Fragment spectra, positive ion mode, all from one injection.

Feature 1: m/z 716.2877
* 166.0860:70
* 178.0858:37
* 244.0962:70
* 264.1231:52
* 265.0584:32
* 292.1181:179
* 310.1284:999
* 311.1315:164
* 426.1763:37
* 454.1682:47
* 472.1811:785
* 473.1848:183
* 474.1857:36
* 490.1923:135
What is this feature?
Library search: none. Ranked ion formulas (unconfirmed): C34H47NNaO14+ (100% of fragment height). Observed at 0.6 min.

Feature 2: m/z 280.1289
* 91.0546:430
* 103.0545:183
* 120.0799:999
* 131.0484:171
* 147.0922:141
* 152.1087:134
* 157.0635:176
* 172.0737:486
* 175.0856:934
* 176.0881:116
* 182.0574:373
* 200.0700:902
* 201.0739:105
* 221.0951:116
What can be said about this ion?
Likely asparaginyl-phenylalanine, NC(=O)CC(N)C(=O)NC(Cc1ccccc1)C(=O)O or a close isomer (C13H17N3O4, [M+H]+). Observed at 0.8 min.
Chance of each structure for C13H17N3O4 [M+H]+: asparaginyl-phenylalanine, NC(=O)CC(N)C(=O)NC(Cc1ccccc1)C(=O)O (0.79); other (0.21)
Fragment ions: 200.0700 C12H10NO2+ loss of CH8N2O2; 182.0574 C9H10O4+•; 175.0856 C10H11N2O+ loss of C3H7NO3; 157.0635 C9H7N3+•; 147.0922 C9H11N2+ loss of C4H7NO4; 131.0484 C9H7O+ loss of C4H11N3O3; 120.0799 C8H10N+ loss of C5H8N2O4; 103.0545 C8H7+ loss of C5H11N3O4; 91.0546 C7H7+ loss of C6H11N3O4

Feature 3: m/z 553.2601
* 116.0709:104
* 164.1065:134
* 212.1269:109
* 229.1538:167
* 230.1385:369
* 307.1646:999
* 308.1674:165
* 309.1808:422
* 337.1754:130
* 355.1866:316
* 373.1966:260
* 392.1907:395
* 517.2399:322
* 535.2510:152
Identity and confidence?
Tentative composition C23H41N2O13+. Observed at 1.0 min.
Fragment ions: 535.2510 C23H39N2O12+ loss of H2O; 517.2399 C23H37N2O11+ loss of 2 H2O; 392.1907 C17H30NO9+ loss of C6H11NO4; 373.1966 C17H29N2O7+ loss of C6H12O6; 355.1866 C17H27N2O6+ loss of C6H14O7; 309.1808 C16H25N2O4+; 230.1385 C11H20NO4+; 229.1538 C11H21N2O3+; 212.1269 C11H18NO3+; 164.1065 C10H14NO+; 116.0709 C5H10NO2+

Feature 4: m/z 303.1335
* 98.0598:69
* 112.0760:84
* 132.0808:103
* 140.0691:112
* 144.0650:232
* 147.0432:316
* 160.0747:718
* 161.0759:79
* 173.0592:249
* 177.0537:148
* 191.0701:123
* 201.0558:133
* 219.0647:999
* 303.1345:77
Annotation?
C16H19N2O4+; most likely C16H18N2O4 as [M+H]+. No structure assigned. Observed at 1.1 min.
Fragment ions: 303.1345 precursor; 219.0647 C12H11O4+ loss of C4H8N2; 201.0558 C12H9O3+ loss of C4H10N2O; 191.0701 C11H11O3+ loss of C5H8N2O; 177.0537 C10H9O3+ loss of C6H10N2O; 173.0592 C11H9O2+ loss of C5H10N2O2; 160.0747 C10H10NO+ loss of C6H9NO3; 147.0432 C9H7O2+ loss of C7H12N2O2; 144.0650 C6H10NO3+ loss of C10H9NO; 132.0808 C9H10N+ loss of C7H9NO4; 112.0760 C6H10NO+ loss of C10H9NO3; 98.0598 C5H8NO+

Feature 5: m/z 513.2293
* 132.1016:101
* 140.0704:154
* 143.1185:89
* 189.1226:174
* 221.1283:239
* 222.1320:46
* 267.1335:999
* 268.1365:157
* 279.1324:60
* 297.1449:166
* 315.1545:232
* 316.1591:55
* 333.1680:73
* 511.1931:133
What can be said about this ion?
C20H37N2O13+; most likely C20H36N2O13 as [M+H]+. No structure assigned. Observed at 0.6 min.
Fragment ions: 333.1680 C19H25O5+ loss of CH12N2O8; 315.1545 C14H23N2O6+ loss of C6H14O7; 279.1324 C14H19N2O4+; 267.1335 C13H19N2O4+; 221.1283 C12H17N2O2+; 189.1226 C8H17N2O3+; 143.1185 C7H15N2O+; 140.0704 C7H10NO2+; 132.1016 C6H14NO2+

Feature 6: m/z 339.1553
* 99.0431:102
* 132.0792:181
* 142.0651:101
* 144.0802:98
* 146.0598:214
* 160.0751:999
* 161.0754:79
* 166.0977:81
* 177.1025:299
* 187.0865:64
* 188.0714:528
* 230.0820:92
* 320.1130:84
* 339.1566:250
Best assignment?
Tentative composition C16H23N2O6+. Observed at 0.8 min.
Fragment ions: 339.1566 precursor; 230.0820 C13H12NO3+ loss of C3H11NO3; 188.0714 C11H10NO2+ loss of C5H13NO4; 187.0865 C11H11N2O+ loss of C5H12O5; 177.1025 C10H13N2O+ loss of C6H10O5; 160.0751 C10H10NO+ loss of C6H13NO5; 146.0598 C9H8NO+ loss of C7H15NO5; 144.0802 C10H10N+ loss of C6H13NO6; 142.0651 C10H8N+ loss of C6H15NO6; 99.0431 C5H7O2+

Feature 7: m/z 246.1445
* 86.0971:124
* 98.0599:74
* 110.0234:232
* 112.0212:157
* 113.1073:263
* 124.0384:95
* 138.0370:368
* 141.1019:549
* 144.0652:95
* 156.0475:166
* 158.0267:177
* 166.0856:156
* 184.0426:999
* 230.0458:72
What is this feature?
Composition C10H20N3O4+; not identified further. A better scan would help confirm this. Some main peaks are unassigned, so the spectrum may be mixed. Observed at 0.6 min.

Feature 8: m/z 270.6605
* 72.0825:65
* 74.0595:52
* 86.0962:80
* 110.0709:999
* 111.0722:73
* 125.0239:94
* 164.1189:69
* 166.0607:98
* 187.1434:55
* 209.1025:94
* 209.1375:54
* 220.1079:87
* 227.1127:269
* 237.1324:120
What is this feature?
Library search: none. Formula: undetermined. Observed at 1.1 min.

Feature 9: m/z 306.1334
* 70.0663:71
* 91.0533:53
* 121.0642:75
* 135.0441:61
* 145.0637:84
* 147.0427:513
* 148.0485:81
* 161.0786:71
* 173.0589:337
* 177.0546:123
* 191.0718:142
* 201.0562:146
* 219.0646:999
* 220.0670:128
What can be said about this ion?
C16H20NO5+; most likely C16H19NO5 as [M+H]+. No structure assigned. Observed at 1.1 min.
Fragment ions: 219.0646 C12H11O4+ loss of C4H9NO; 191.0718 C14H9N+•; 177.0546 C10H9O3+ loss of C6H11NO2; 173.0589 C11H9O2+ loss of C5H11NO3; 145.0637 C10H9O+ loss of C6H11NO4; 135.0441 C8H7O2+ loss of C8H13NO3; 121.0642 C8H9O+ loss of C8H11NO4; 91.0533 C7H7+

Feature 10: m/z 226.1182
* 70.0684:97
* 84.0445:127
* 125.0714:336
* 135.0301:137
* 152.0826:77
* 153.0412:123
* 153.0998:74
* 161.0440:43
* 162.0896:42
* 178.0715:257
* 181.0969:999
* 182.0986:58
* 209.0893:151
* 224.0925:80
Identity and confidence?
C10H16N3O3+; most likely C10H15N3O3 as [M+H]+. No structure assigned. A better scan would help confirm this. Observed at 0.5 min.
Fragment ions: 181.0969 C9H13N2O2+ loss of CH3NO; 153.0412 C7H7NO3+•; 152.0826 C7H10N3O+ loss of C3H6O2; 125.0714 C6H9N2O+ loss of C4H7NO2; 84.0445 C4H6NO+ loss of C6H10N2O2

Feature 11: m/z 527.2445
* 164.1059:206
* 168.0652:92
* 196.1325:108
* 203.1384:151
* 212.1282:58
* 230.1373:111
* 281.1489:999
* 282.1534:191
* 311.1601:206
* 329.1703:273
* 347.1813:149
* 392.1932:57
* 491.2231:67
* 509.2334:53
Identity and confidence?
Tentative composition C21H39N2O13+. A better scan would help confirm this. Observed at 0.5 min.
Fragment ions: 509.2334 C21H37N2O12+ loss of H2O; 491.2231 C21H35N2O11+ loss of 2 H2O; 392.1932 C17H30NO9+ loss of C4H9NO4; 347.1813 C15H27N2O7+ loss of C6H12O6; 329.1703 C15H25N2O6+ loss of C6H14O7; 281.1489 C14H21N2O4+; 230.1373 C11H20NO4+; 212.1282 C11H18NO3+; 203.1384 C9H19N2O3+; 196.1325 C11H18NO2+; 168.0652 C8H10NO3+; 164.1059 C10H14NO+

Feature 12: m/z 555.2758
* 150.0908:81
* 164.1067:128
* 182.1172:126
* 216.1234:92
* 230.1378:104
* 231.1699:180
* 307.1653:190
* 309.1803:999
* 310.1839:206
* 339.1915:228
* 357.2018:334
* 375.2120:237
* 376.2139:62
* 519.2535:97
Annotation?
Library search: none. Formula: undetermined. Neutral losses: C6H12O6 to 375.2120, C12H20O10 to 231.1699. Observed at 0.9 min.

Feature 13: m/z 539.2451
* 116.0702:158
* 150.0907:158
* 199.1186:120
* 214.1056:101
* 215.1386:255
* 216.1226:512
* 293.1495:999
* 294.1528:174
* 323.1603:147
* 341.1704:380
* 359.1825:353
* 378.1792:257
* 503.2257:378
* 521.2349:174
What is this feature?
C22H39N2O13+; most likely C22H38N2O13 as [M+H]+. No structure assigned. Observed at 0.7 min.
Fragment ions: 521.2349 C22H37N2O12+ loss of H2O; 503.2257 C22H35N2O11+ loss of 2 H2O; 378.1792 C19H26N2O6+•; 359.1825 C16H27N2O7+ loss of C6H12O6; 341.1704 C16H25N2O6+ loss of C6H14O7; 293.1495 C15H21N2O4+; 216.1226 C10H18NO4+; 215.1386 C10H19N2O3+; 150.0907 C9H12NO+; 116.0702 C5H10NO2+

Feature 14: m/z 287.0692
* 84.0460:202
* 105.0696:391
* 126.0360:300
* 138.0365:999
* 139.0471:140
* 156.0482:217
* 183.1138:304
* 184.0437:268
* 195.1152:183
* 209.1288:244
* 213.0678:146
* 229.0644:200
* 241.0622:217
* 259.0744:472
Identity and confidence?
Tentative composition C11H15N2O5S+. Observed at 0.7 min.
Fragment ions: 259.0744 C10H15N2O4S+ loss of CO; 229.0644 C9H13N2O3S+ loss of C2H2O2; 213.0678 C9H13N2O2S+ loss of C2H2O3; 184.0437 C8H10NO2S+ loss of C3H5NO3; 183.1138 C9H15N2O2+ loss of C2O3S; 156.0482 C7H10NOS+ loss of C4H5NO4; 138.0365 C7H8NS+ loss of C4H7NO5; 126.0360 C6H8NS+ loss of C5H7NO5; 105.0696 C8H9+ loss of C3H6N2O5S

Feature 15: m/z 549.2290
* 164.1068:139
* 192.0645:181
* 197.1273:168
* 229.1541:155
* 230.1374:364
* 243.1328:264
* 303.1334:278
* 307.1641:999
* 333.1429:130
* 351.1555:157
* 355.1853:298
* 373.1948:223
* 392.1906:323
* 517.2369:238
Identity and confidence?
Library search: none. Formula: undetermined. Neutral losses: C6H8O6 to 373.1948. Observed at 1.2 min.

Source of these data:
Source given for the study: food metagenome
Mass spectrometer: maXis
Setting: liquid
Food category: beverage_alcoholic
Method: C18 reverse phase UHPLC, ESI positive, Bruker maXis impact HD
Material: beverage
Extract: ethanol-water (9:1)
Dataset: GFOP - Food - Beverage - Data set 1
Tags: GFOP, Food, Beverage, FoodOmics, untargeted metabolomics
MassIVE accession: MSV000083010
